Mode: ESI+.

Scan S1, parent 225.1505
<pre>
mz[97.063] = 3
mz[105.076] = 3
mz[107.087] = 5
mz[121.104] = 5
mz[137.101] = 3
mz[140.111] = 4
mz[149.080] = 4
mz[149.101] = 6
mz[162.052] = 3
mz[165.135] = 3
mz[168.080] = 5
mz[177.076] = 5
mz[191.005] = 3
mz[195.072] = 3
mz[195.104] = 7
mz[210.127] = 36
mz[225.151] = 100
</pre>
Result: Best ion formula, uncertain: C13H21O3+. This scan alone may not settle the call. RT = 4.8 min

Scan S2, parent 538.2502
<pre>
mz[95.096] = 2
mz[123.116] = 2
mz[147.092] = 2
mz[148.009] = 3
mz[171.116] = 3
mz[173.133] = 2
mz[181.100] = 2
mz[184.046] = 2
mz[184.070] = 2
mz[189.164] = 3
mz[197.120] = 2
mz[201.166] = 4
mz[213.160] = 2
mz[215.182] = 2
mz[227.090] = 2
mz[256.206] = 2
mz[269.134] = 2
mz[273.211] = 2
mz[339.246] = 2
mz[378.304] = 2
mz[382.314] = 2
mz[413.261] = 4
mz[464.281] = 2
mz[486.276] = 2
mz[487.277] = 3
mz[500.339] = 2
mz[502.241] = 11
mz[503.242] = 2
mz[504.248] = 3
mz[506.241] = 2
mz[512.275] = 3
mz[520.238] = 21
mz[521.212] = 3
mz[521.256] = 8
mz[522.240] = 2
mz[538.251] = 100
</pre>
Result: Neutral losses: H2O to 520.238. Tentative formulas, best first: C25H42NNaO8P+ (84% of fragment height). RT = 4.8 min

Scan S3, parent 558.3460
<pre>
mz[97.105] = 11
mz[107.093] = 7
mz[125.101] = 13
mz[126.024] = 48
mz[131.088] = 7 [C7H15S+]
mz[143.084] = 9 [C11H11+]
mz[157.105] = 7 [C9H17S+]
mz[159.120] = 18 [C9H19S+]
mz[161.136] = 10 [C9H21S+]
mz[171.119] = 8 [C10H19S+]
mz[187.147] = 13 [C14H19+]
mz[199.150] = 11
mz[201.166] = 9 [C12H25S+]
mz[209.133] = 11
mz[213.166] = 58 [C13H25S+]
mz[214.167] = 12
mz[215.179] = 10 [C16H23+]
mz[227.182] = 14 [C14H27S+]
mz[239.183] = 10 [C15H27S+]
mz[241.198] = 36 [C15H29S+]
mz[250.111] = 100 [C10H20NO4S+]
mz[251.116] = 10
mz[253.192] = 40 [C19H25+]
mz[254.200] = 25
mz[255.213] = 76
mz[256.218] = 10
mz[264.125] = 17
mz[281.229] = 7 [C18H33S+]
mz[361.290] = 12
mz[379.299] = 41
mz[380.301] = 22
mz[504.312] = 69 [C29H46NO4S+ (3 H2O lost)]
mz[505.320] = 36 [C26H49O7S+ (C3H3N lost)]
mz[506.307] = 11
mz[556.222] = 8
mz[556.260] = 9
</pre>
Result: Tentatively CC(CCCC(C)C1CCC2C3C(O)CC4CC(O)CCC4(C)C3CC(O)C12C)C(=O)NCCS(=O)(=O)O or a related isomer (C29H51NO7S, [M+H]+). Class: Steroids and steroid derivatives. Estimated probability 0.51. RT = 4.8 min.
Possible structures for C29H51NO7S [M+H]+ (probability): CC(CCCC(C)C1CCC2C3C(O)CC4CC(O)CCC4(C)C3CC(O)C12C)C(=O)NCCS(=O)(=O)O (0.27) | CC(CCCC(C)C1C(O)CC2C3C(O)CC4CC(O)CCC4(C)C3CCC21C)C(=O)NCCS(=O)(=O)O (in silico) (0.06) | CC(CCCC(C)C1CCC2C3C(O)CC4CC(O)CC(O)C4(C)C3CCC12C)C(=O)NCCS(=O)(=O)O (0.05) | other (0.62)

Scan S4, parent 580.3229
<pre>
mz[148.005] = 100
mz[152.039] = 4
mz[173.139] = 4
mz[241.195] = 4
mz[272.084] = 8
mz[272.101] = 9
mz[273.088] = 5
mz[338.120] = 5
mz[340.214] = 5
mz[353.288] = 5 [C22H41OS+]
mz[401.276] = 8
mz[419.324] = 4
mz[505.330] = 5 [C28H50NaO4S+ (CHNO3 lost)]
mz[506.329] = 5
mz[520.243] = 17
mz[525.144] = 5
mz[526.287] = 53
mz[527.261] = 8
mz[527.303] = 20
mz[532.011] = 4
mz[534.230] = 5
mz[538.119] = 4
mz[538.253] = 61
mz[539.251] = 17
mz[540.252] = 9
mz[544.249] = 6
mz[544.323] = 31
mz[547.305] = 5
mz[556.203] = 6
mz[556.250] = 13
mz[556.293] = 6
mz[557.232] = 8
mz[558.269] = 4
mz[562.308] = 11
mz[563.214] = 5
mz[563.335] = 5
</pre>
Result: Likely formula C29H51NO7S ([M+Na]+, ion C29H51NNaO7S+). This scan alone may not settle the call. Estimated probability 0.73. RT = 4.8 min.
Possible structures for C29H51NO7S [M+Na]+ (probability): CC(CCCC(C)C1CCC2C3C(O)CC4CC(O)CCC4(C)C3CC(O)C12C)C(=O)NCCS(=O)(=O)O (0.28) | other (0.72)

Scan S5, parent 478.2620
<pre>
mz[97.071] = 14
mz[107.092] = 13
mz[119.087] = 13 [C6H15S+]
mz[126.026] = 100
mz[131.091] = 15
mz[133.106] = 15 [C7H17S+]
mz[145.104] = 20 [C8H17S+]
mz[159.123] = 18
mz[161.100] = 32 [C8H17OS+]
mz[163.110] = 15 [C11H15O+]
mz[171.118] = 18 [C13H15+]
mz[173.138] = 15
mz[175.113] = 49
mz[175.146] = 32 [C13H19+]
mz[176.117] = 13
mz[177.128] = 31 [C12H17O+]
mz[185.131] = 13 [C14H17+]
mz[187.113] = 17
mz[187.148] = 14 [C14H19+]
mz[189.129] = 27
mz[197.134] = 17 [C12H21S+]
mz[199.149] = 35
mz[208.065] = 57 [C7H14NO4S+]
mz[211.146] = 27 [C16H19+]
mz[217.159] = 91
mz[218.166] = 14
mz[229.162] = 22 [C13H25OS+]
mz[243.172] = 19 [C17H23O+]
mz[257.193] = 17 [C15H29OS+]
mz[335.231] = 84
mz[336.238] = 16 [C20H34NOS+]
mz[342.174] = 24 [C17H28NO4S+]
mz[353.243] = 81
mz[354.250] = 45
mz[460.256] = 16 [C26H38NO4S+ (H2O lost)]
mz[478.259] = 48 [C26H40NO5S+ precursor]
</pre>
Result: Likely formula C26H39NO5S ([M+H]+, ion C26H40NO5S+). Class: Steroids and steroid derivatives. Estimated probability 0.88. RT = 4.9 min.
Possible structures (probability): CC(CCC(=O)NCCS(=O)(=O)O)C1CCC2C3C=CC4=CC(=O)CCC4(C)C3CCC12C as [M+H]+ (in silico) (0.17) | CC(CCC(=O)NCCS(=O)(=O)O)C1CCC2C3C(O)CC4=CC(=O)CCC4(C)C3CCC12C as [M+H-H2O]+ (0.06) | other (0.77)

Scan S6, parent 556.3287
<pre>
mz[126.025] = 49
mz[135.118] = 16 [C10H15+]
mz[145.107] = 23
mz[159.122] = 25
mz[161.132] = 28 [C12H17+]
mz[175.149] = 23
mz[185.135] = 18 [C11H21S+]
mz[187.152] = 23 [C11H23S+]
mz[189.165] = 16
mz[199.151] = 26 [C12H23S+]
mz[201.166] = 49 [C12H25S+]
mz[211.153] = 19 [C13H23S+]
mz[213.163] = 14 [C16H21+]
mz[215.180] = 43 [C16H23+]
mz[227.179] = 16 [C17H23+]
mz[236.061] = 100
mz[237.062] = 14
mz[241.195] = 22 [C18H25+]
mz[253.194] = 19 [C19H25+]
mz[255.208] = 33 [C19H27+]
mz[264.089] = 35
mz[281.228] = 13
mz[297.260] = 21
mz[321.258] = 68 [C21H37S+]
mz[322.264] = 19
mz[323.272] = 14 [C24H35+]
mz[340.157] = 26 [C17H26NO4S+]
mz[349.293] = 26
mz[377.288] = 26
mz[395.294] = 18
mz[502.296] = 91 [C29H44NO4S+ (3 H2O lost)]
mz[503.267] = 14
mz[503.303] = 21 [C26H47O7S+ (C3H3N lost)]
mz[504.314] = 34
mz[520.309] = 39 [C29H46NO5S+ (2 H2O lost)]
mz[522.325] = 16
</pre>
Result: Composition C29H50NO7S+; not identified further. Class: Steroids and steroid derivatives. Estimated probability 1.00. RT = 4.9 min

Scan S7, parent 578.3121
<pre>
mz[110.056] = 4
mz[119.092] = 4
mz[147.122] = 4 [C8H19S+]
mz[148.007] = 82 [C4H6NO3S+]
mz[169.104] = 5 [C10H17S+]
mz[171.100] = 4
mz[173.975] = 5
mz[201.163] = 4
mz[218.152] = 4
mz[228.027] = 4
mz[250.109] = 4
mz[256.200] = 4
mz[258.034] = 13
mz[258.181] = 4 [C15H25NNaO+]
mz[267.214] = 4
mz[349.281] = 4
mz[377.290] = 5
mz[383.129] = 5
mz[465.243] = 4
mz[504.295] = 5
mz[524.141] = 5
mz[524.280] = 11
mz[525.275] = 8
mz[526.293] = 14
mz[538.232] = 8
mz[538.260] = 7
mz[542.167] = 5
mz[542.293] = 100
mz[543.285] = 30
mz[544.229] = 7
mz[544.306] = 27
mz[560.280] = 9
mz[561.315] = 4
mz[562.325] = 4
mz[563.324] = 4
mz[576.252] = 6
</pre>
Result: Likely formula C29H49NO7S ([M+Na]+, ion C29H49NNaO7S+). Class: Steroids and steroid derivatives. Estimated probability 0.72. RT = 5.0 min

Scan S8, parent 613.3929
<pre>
mz[107.089] = 7
mz[109.103] = 4 [C8H13+]
mz[123.119] = 5
mz[135.119] = 7
mz[141.021] = 15
mz[147.119] = 10
mz[149.134] = 10 [C11H17+]
mz[161.135] = 11
mz[163.152] = 12
mz[173.134] = 5 [C13H17+]
mz[175.152] = 9
mz[177.164] = 5 [C13H21+]
mz[187.153] = 6
mz[189.164] = 10 [C14H21+]
mz[201.166] = 14 [C15H21+]
mz[203.180] = 11 [C15H23+]
mz[213.167] = 6
mz[215.183] = 21
mz[227.180] = 5 [C17H23+]
mz[229.201] = 9
mz[233.192] = 5
mz[241.196] = 6 [C18H25+]
mz[243.212] = 9 [C18H27+]
mz[254.203] = 5
mz[255.210] = 25 [C19H27+]
mz[257.226] = 9 [C19H29+]
mz[283.240] = 17 [C21H31+]
mz[301.251] = 4 [C21H33O+]
mz[365.321] = 16
mz[366.320] = 6
mz[383.331] = 100 [C27H43O+]
mz[384.332] = 27
mz[385.339] = 6
mz[401.340] = 19 [C27H45O2+]
mz[402.324] = 5
mz[402.352] = 5
</pre>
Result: Likely formula C33H56O10 ([M+H]+, ion C33H57O10+). Class: Steroids and steroid derivatives. Estimated probability 0.89. RT = 5.0 min

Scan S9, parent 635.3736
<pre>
mz[157.098] = 2
mz[163.009] = 4
mz[182.978] = 2
mz[199.022] = 13
mz[217.030] = 9
mz[218.036] = 2
mz[242.187] = 3
mz[244.124] = 2
mz[257.225] = 3
mz[323.171] = 2
mz[344.082] = 2
mz[383.323] = 2
mz[384.332] = 2
mz[441.340] = 8 [C29H45O3+]
mz[457.315] = 2
mz[459.176] = 3
mz[459.204] = 4
mz[459.253] = 4
mz[459.342] = 100 [C27H48NaO4+]
mz[460.247] = 3
mz[460.343] = 36
mz[461.310] = 2
mz[461.353] = 6
mz[477.358] = 3
mz[501.354] = 4
mz[517.310] = 2
mz[559.262] = 2
mz[594.283] = 3
mz[595.262] = 2
mz[612.308] = 3
mz[615.292] = 2
mz[635.371] = 36 [C33H56NaO10+ precursor]
</pre>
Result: Likely formula C33H56O10 ([M+Na]+, ion C33H56NaO10+). Class: Steroids and steroid derivatives. Estimated probability 0.89. RT = 5.0 min.
Possible structures for C33H56O10 [M+Na]+ (probability): cholestane-3,7,12,25-tetrol-3-glucuronide, CC(CCCC(C)(C)O)C1CCC2C3C(O)CC4CC(OC5OC(C(=O)O)C(O)C(O)C5O)CCC4(C)C3CC(O)C12C (0.17) | CC(C)CC(CC(C)C1CCC2C3C(O)CC4CC(O)CCC4(C)C3CC(O)C12C)OC1OC(C(=O)O)C(O)C(O)C1O (0.03) | other (0.80)

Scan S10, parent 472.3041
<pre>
mz[119.084] = 5
mz[145.077] = 7
mz[159.118] = 6 [C12H15+]
mz[167.044] = 6
mz[177.083] = 5
mz[215.029] = 5 [C10H8NaO4+]
mz[243.207] = 5
mz[295.004] = 6
mz[343.771] = 5
mz[360.173] = 5
mz[397.272] = 15 [C24H38NaO3+ (C2H5NO2 lost)]
mz[414.299] = 6
mz[454.264] = 8
mz[469.344] = 7
mz[472.300] = 100 [C26H43NNaO5+ precursor]
</pre>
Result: Tentatively glycodeoxycholic acid, CC(CCC(=O)NCC(=O)O)C1CCC2C3CCC4CC(O)CCC4(C)C3CC(O)C12C or a related isomer (C26H43NO5, [M+Na]+). Estimated probability 0.56. RT = 5.1 min.
Possible structures for C26H43NO5 [M+Na]+ (probability): glycodeoxycholic acid, CC(CCC(=O)NCC(=O)O)C1CCC2C3CCC4CC(O)CCC4(C)C3CC(O)C12C (0.21) | CC(CCC(=O)O)C1CCC2C3C(O)CC4CC(OC(=O)CN)CCC4(C)C3CCC12C (0.04) | other (0.75)

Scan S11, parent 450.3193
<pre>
mz[107.088] = 18
mz[133.104] = 30
mz[145.105] = 11
mz[147.123] = 16
mz[153.043] = 100
mz[153.137] = 15
mz[154.021] = 20
mz[154.049] = 12 [C7H8NO3+]
mz[158.052] = 11
mz[158.086] = 14
mz[161.135] = 21
mz[173.132] = 19 [C13H17+]
mz[175.146] = 11 [C13H19+]
mz[185.142] = 14
mz[187.149] = 11 [C14H19+]
mz[189.124] = 16
mz[189.168] = 16
mz[199.154] = 15
mz[200.161] = 10
mz[202.171] = 12
mz[203.144] = 19 [C14H19O+]
mz[203.182] = 14
mz[211.140] = 14
mz[212.127] = 12 [C11H18NO3+]
mz[213.167] = 12
mz[215.179] = 47 [C16H23+]
mz[217.198] = 14
mz[229.160] = 24 [C16H21O+]
mz[231.159] = 12 [C12H23O4+]
mz[243.180] = 17
mz[321.247] = 34
mz[322.258] = 16 [C16H36NO5+]
mz[339.271] = 53 [C24H35O+]
mz[414.273] = 18
mz[414.302] = 34 [C26H40NO3+ (2 H2O lost)]
mz[415.304] = 13
</pre>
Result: Best ion formula, uncertain: C26H44NO5+. Class: Steroids and steroid derivatives. Estimated probability 0.84. RT = 5.1 min.
Possible structures for C26H43NO5 [M+H]+ (probability): glycodeoxycholic acid, CC(CCC(=O)NCC(=O)O)C1CCC2C3CCC4CC(O)CCC4(C)C3CC(O)C12C (0.28) | other (0.72)

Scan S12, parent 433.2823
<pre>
mz[112.055] = 6
mz[125.105] = 7
mz[136.075] = 6 [C8H10NO+]
mz[137.048] = 100
mz[138.049] = 15
mz[151.117] = 6
mz[161.136] = 8
mz[201.167] = 6
mz[272.168] = 6
mz[334.187] = 6
mz[343.199] = 7 [C20H27N2O3+ (C3H10N2O lost)]
mz[357.191] = 8
mz[368.114] = 6
mz[370.273] = 6
mz[373.283] = 6
mz[394.227] = 6
mz[397.320] = 6
mz[415.247] = 7
mz[415.270] = 10 [C23H35N4O3+ (H2O lost)]
mz[430.322] = 6
</pre>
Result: Best ion formula, uncertain: C23H37N4O4+. Estimated probability 0.61. RT = 5.2 min

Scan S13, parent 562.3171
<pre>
mz[105.074] = 2
mz[107.095] = 2
mz[126.024] = 3
mz[148.006] = 100 [C4H6NO3S+]
mz[148.982] = 2
mz[149.001] = 2
mz[150.007] = 2
mz[166.021] = 3
mz[189.124] = 2
mz[203.191] = 2
mz[207.043] = 2
mz[241.194] = 3
mz[269.187] = 3
mz[327.041] = 2
mz[352.150] = 2
mz[366.152] = 3
mz[381.296] = 3
mz[400.291] = 4
mz[406.203] = 5
mz[482.931] = 2
mz[504.273] = 3
mz[506.313] = 6
mz[508.269] = 4
mz[508.318] = 2
mz[510.308] = 3
mz[526.296] = 95
mz[527.293] = 26
mz[528.232] = 4
mz[528.305] = 45
mz[529.308] = 5
mz[540.258] = 3
mz[544.304] = 11 [C29H47NNaO5S+ (H2O lost)]
mz[545.313] = 3
mz[546.225] = 2
mz[546.290] = 3
mz[562.310] = 10
</pre>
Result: Best ion formula, uncertain: C29H49NNaO6S+. Class: Steroids and steroid derivatives. Estimated probability 0.67. RT = 5.3 min.
Possible structures for C29H49NO6S [M+Na]+ (probability): CCC1C(=O)C2C3CCC(C(C)CC(C)C(=O)NCCS(=O)(=O)O)C3(C)CCC2C2(C)CCC(O)CC12 (0.07) | CC(C=CCC(C)C1CCC2C3C(O)CC4CC(O)CCC4(C)C3CCC12C)C(=O)NCCS(=O)(=O)O (in silico) (0.06) | other (0.87)

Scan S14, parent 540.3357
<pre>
mz[107.090] = 10
mz[121.105] = 10
mz[126.025] = 28
mz[135.117] = 16 [C10H15+]
mz[145.104] = 13 [C8H17S+]
mz[147.118] = 13 [C11H15+]
mz[149.135] = 16
mz[161.136] = 26 [C9H21S+]
mz[163.152] = 13
mz[175.152] = 20 [C10H23S+]
mz[187.144] = 10
mz[189.165] = 18
mz[201.165] = 63
mz[203.180] = 14 [C15H23+]
mz[215.180] = 60
mz[217.196] = 11
mz[219.176] = 10
mz[243.212] = 15
mz[248.093] = 11
mz[250.111] = 29 [C10H20NO4S+]
mz[253.196] = 10
mz[255.211] = 13
mz[257.230] = 10 [C16H33S+]
mz[330.173] = 12 [C16H28NO4S+]
mz[342.177] = 11
mz[344.189] = 13 [C17H30NO4S+]
mz[356.191] = 16 [C18H30NO4S+]
mz[379.298] = 10
mz[381.314] = 54
mz[410.236] = 11 [C22H36NO4S+]
mz[424.250] = 14 [C23H38NO4S+]
mz[441.335] = 29
mz[442.339] = 17 [C25H48NO3S+ (C4H2O3 lost)]
mz[504.311] = 19 [C29H46NO4S+ (2 H2O lost)]
mz[506.329] = 100
mz[507.334] = 29
</pre>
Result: Best ion formula, uncertain: C29H50NO6S+. Estimated probability 0.65. RT = 5.4 min

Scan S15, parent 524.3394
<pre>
mz[95.092] = 16
mz[105.075] = 23 [C5H13S+]
mz[107.091] = 23
mz[121.104] = 16
mz[126.026] = 61
mz[135.118] = 15 [C10H15+]
mz[145.103] = 29 [C8H17S+]
mz[147.118] = 18
mz[148.011] = 15
mz[149.135] = 38
mz[159.122] = 33 [C9H19S+]
mz[161.134] = 50 [C9H21S+]
mz[163.150] = 23
mz[173.132] = 21 [C13H17+]
mz[175.152] = 48 [C10H23S+]
mz[177.168] = 17
mz[185.134] = 17
mz[187.148] = 17 [C14H19+]
mz[189.164] = 46 [C14H21+]
mz[199.154] = 16
mz[201.165] = 100
mz[202.171] = 22
mz[203.183] = 24 [C12H27S+]
mz[215.181] = 92
mz[217.197] = 23
mz[219.175] = 20 [C15H23O+]
mz[229.197] = 21
mz[243.210] = 31 [C18H27+]
mz[248.099] = 18
mz[250.109] = 45
mz[255.209] = 26 [C19H27+]
mz[330.175] = 17 [C16H28NO4S+]
mz[344.194] = 28
mz[381.317] = 74
mz[506.330] = 67 [C29H48NO4S+ (H2O lost)]
mz[507.334] = 23
</pre>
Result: Tentatively 3alpha,7alpha-dihydroxy-5beta-cholestan-26-oyl taurine, CC(CCCC(C)C1CCC2C3C(O)CC4CC(O)CCC4(C)C3CCC12C)C(=O)NCCS(=O)(=O)O or a related isomer (C29H51NO6S, [M+H-H2O]+). Class: Steroids and steroid derivatives. Estimated probability 0.51. RT = 5.4 min.
Possible structures for C29H51NO6S [M+H-H2O]+ (probability): 3alpha,7alpha-dihydroxy-5beta-cholestan-26-oyl taurine, CC(CCCC(C)C1CCC2C3C(O)CC4CC(O)CCC4(C)C3CCC12C)C(=O)NCCS(=O)(=O)O (0.41) | other (0.59)

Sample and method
Source given for the study: animalia
Acquired on: maXis
Preparation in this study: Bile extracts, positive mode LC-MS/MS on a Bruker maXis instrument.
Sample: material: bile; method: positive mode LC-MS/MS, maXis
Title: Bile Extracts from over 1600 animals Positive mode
Tags: Bile Acids, Animals, Bile Salts
Repository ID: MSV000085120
